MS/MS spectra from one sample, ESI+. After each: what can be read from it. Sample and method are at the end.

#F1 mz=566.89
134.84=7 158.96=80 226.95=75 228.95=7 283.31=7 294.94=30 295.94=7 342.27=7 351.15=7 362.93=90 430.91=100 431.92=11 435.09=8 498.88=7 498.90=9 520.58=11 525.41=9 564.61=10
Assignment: Reads as inorganic or metal-containing ion. This scan alone may not settle the call. (p = 0.54). Eluted at 498 s.

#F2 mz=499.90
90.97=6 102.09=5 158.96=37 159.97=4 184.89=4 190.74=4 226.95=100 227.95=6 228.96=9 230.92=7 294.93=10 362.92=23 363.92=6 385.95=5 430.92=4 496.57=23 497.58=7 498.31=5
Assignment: Reads as inorganic or metal-containing ion. This scan alone may not settle the call. (p = 0.53). Eluted at 511 s.

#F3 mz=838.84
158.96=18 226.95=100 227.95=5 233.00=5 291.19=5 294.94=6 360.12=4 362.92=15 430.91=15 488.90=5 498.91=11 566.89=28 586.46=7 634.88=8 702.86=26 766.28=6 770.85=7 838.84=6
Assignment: Likely salt cluster ion: C12H8O20F6Na11+. This scan alone may not settle the call. (p = 0.72). Eluted at 518 s.

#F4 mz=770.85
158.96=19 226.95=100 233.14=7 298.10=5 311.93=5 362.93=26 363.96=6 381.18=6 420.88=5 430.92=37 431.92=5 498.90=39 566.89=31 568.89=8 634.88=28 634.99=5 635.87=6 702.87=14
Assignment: Likely salt cluster ion: C11H7O18F6Na10+. This scan alone may not settle the call. (p = 0.86). Eluted at 522 s.

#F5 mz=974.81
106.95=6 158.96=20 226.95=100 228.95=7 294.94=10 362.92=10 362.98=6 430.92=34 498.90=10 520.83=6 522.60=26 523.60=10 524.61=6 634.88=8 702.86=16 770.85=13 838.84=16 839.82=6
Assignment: Ion formula probably C63H108NO6+. This scan alone may not settle the call. Eluted at 522 s.

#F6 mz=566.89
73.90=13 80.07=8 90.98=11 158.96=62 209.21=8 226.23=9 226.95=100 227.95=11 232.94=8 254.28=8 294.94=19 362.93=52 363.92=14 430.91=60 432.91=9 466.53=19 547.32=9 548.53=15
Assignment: Reads as inorganic or metal-containing ion. This scan alone may not settle the call. (p = 0.56). Eluted at 529 s.

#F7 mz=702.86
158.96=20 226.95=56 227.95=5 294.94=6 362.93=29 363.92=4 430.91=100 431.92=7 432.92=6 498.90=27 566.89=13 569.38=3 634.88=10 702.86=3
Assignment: Likely salt cluster ion: C10H6O16F6Na9+. This scan alone may not settle the call. (p = 0.89). Eluted at 541 s.

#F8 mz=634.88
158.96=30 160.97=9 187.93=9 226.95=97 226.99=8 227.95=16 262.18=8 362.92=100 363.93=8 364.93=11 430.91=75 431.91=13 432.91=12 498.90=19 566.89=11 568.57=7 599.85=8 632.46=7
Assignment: Reads as inorganic or metal-containing ion. This scan alone may not settle the call. (p = 0.69). Eluted at 541 s.

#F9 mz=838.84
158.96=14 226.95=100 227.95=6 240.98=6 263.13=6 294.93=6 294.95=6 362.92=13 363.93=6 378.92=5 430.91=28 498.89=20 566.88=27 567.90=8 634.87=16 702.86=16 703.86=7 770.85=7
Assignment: Likely salt cluster ion: C12H8O20F6Na11+. This scan alone may not settle the call. (p = 0.91). Eluted at 550 s.

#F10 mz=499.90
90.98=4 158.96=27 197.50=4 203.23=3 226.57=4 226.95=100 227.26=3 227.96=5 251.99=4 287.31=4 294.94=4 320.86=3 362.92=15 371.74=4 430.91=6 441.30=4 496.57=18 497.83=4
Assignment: Reads as inorganic or metal-containing ion. This scan alone may not settle the call. (p = 0.65). Eluted at 554 s.

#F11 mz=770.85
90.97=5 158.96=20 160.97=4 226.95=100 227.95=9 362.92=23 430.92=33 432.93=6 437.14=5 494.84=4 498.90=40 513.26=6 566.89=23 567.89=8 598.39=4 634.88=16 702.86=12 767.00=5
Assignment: Likely salt cluster ion: C11H7O18F6Na10+. This scan alone may not settle the call. (p = 0.87). Eluted at 584 s.

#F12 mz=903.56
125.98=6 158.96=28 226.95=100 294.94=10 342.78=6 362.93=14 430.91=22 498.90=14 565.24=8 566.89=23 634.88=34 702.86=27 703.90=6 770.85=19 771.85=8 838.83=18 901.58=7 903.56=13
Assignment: Ion formula probably C55H75N4O7+. This scan alone may not settle the call. Eluted at 586 s.

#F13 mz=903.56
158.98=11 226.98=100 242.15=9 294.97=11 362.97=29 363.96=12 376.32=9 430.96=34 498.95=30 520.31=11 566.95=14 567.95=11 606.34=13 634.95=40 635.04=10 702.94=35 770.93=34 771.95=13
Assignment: Ion formula probably C55H75N4O7+. This scan alone may not settle the call. Eluted at 591 s.

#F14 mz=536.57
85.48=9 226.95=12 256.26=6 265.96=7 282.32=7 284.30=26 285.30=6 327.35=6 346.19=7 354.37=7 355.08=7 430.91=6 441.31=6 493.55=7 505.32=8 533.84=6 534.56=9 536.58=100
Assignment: Ion formula probably C36H74NO+. The call may need more than this one scan. Eluted at 607 s.

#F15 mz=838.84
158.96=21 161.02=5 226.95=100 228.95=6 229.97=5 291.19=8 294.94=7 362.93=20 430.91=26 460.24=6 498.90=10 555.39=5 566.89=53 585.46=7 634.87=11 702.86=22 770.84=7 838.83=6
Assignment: Likely salt cluster ion: C12H8O20F6Na11+. This scan alone may not settle the call. (p = 0.91). Eluted at 611 s.

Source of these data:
Species: Cyanobacteria
Mass spectrometer: maXis
Preparation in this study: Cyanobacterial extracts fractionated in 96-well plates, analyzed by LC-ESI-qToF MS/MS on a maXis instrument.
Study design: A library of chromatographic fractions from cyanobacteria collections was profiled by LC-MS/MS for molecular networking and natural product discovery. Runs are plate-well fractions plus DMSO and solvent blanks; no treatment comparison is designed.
Method: LC-ESI-qToF MS/MS, maXis
Data set: Cyanobacteria
